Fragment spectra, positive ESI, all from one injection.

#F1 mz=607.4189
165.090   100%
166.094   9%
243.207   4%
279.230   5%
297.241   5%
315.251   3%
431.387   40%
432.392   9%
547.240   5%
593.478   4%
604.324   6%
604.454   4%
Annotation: C35H59O8+; most likely C35H58O8 as [M+H]+. No structure assigned. Class: Prenol lipids. This scan alone may not settle the call. Estimated probability 0.81. It comes off at 547 s.
Annotated peaks: 165.090 = C10H13O2+ | 297.241 = C18H33O3+ | 431.387 = C29H51O2+

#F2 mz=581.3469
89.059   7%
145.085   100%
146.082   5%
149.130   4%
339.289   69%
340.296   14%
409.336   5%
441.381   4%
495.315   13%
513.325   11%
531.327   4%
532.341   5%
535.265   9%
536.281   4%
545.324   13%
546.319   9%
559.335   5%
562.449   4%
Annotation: Best ion formula, uncertain: C28H54O10P+. This scan alone may not settle the call. Estimated probability 0.69. It comes off at 548 s.
Annotated peaks: 89.059 = C4H9O2+ | 145.085 = C7H13O3+ | 339.289 = C21H39O3+ | 545.324 = C28H50O8P+ (2 H2O lost)

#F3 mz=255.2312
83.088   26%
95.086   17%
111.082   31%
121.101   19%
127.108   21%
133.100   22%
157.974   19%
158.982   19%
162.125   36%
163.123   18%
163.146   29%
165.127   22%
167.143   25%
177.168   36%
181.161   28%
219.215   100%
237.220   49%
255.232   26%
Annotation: Composition C16H31O2+; not identified further. It comes off at 552 s.

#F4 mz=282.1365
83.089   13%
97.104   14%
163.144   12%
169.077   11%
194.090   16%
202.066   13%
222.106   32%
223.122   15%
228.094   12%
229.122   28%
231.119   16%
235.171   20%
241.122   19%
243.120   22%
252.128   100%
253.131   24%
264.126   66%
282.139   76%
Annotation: Neutral losses: H2O to 264.126. No formula scored well. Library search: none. It comes off at 552 s.

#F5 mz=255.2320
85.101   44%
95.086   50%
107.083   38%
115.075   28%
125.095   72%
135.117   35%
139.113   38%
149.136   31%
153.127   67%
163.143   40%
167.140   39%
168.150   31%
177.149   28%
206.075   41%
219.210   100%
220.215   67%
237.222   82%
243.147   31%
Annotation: Composition C16H31O2+; not identified further. It comes off at 553 s.

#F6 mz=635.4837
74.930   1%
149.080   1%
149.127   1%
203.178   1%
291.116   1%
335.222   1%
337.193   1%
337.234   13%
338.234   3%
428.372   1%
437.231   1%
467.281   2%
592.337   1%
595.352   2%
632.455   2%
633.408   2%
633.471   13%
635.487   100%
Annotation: Best ion formula, uncertain: C36H68NaO7+. It comes off at 553 s.

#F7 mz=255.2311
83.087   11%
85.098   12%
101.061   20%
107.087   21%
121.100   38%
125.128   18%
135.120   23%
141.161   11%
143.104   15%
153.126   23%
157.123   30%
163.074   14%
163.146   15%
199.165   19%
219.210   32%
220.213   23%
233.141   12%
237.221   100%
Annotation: Tentatively the lipid FA 16:1 (C16H30O2, [M+H]+). It comes off at 555 s.

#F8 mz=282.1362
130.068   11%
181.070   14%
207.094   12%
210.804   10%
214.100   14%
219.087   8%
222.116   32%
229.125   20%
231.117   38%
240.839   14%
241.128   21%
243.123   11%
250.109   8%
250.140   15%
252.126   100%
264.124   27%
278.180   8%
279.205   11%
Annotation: Neutral losses: CH2O to 252.126, C2H4O2 to 222.116. No formula scored well. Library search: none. It comes off at 555 s.

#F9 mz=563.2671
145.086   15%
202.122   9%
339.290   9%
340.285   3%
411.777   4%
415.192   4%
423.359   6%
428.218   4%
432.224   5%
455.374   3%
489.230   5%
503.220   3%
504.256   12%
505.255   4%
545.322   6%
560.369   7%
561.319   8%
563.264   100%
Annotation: Fragments with one fitting formula: 145.086 C7H13O3+. No formula scored well. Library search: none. It comes off at 555 s.

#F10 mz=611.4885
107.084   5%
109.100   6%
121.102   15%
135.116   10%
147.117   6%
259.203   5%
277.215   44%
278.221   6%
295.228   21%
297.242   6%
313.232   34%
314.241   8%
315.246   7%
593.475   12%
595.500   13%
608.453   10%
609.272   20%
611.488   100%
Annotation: Fragments with one fitting formula: 147.117 C11H15+, 135.116 C10H15+, 121.102 C9H13+, 109.100 C8H13+. No formula scored well. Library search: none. It comes off at 556 s.

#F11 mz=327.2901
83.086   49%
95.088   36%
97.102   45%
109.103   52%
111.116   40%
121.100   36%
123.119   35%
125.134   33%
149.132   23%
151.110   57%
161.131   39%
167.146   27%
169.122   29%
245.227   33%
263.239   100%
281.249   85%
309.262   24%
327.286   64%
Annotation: Neutral losses: C2H6O to 281.249. Fragments with one fitting formula: 111.116 C8H15+, 83.086 C6H11+. No formula scored well. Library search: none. It comes off at 556 s.

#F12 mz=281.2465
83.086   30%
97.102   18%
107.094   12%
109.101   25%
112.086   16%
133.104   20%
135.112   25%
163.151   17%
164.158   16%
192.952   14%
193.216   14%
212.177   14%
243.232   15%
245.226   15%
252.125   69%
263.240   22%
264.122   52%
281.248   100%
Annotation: Best ion formula, uncertain: C18H33O2+. Some main peaks are unassigned, so the spectrum may be mixed. It comes off at 557 s.

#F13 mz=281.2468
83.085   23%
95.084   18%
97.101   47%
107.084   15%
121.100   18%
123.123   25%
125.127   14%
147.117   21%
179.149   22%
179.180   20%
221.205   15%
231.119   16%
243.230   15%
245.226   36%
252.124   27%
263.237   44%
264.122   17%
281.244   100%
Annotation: Neutral losses: H2O to 263.237, 2 H2O to 245.226. Fragments with one fitting formula: 97.101 C7H13+, 83.085 C6H11+. No formula scored well. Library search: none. It comes off at 558 s.

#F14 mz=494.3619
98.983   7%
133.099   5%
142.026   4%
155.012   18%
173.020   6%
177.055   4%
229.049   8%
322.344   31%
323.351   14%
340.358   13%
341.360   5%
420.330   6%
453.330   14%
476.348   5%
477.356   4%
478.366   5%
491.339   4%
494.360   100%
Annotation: Best ion formula, uncertain: C25H53NO6P+. This scan alone may not settle the call. It comes off at 558 s.

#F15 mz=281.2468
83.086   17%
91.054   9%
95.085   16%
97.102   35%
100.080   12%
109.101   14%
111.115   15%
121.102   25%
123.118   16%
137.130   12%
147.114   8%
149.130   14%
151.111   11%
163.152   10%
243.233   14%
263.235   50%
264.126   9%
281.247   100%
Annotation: Composition C18H33O2+; not identified further. It comes off at 559 s.

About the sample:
Source: Mus musculus
Acquired on: maXis
Study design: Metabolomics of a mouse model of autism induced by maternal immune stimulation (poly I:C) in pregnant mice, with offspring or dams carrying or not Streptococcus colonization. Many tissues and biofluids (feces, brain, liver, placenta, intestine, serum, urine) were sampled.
Material: feces
Treatment: poly I:C, Streptococcus
Title: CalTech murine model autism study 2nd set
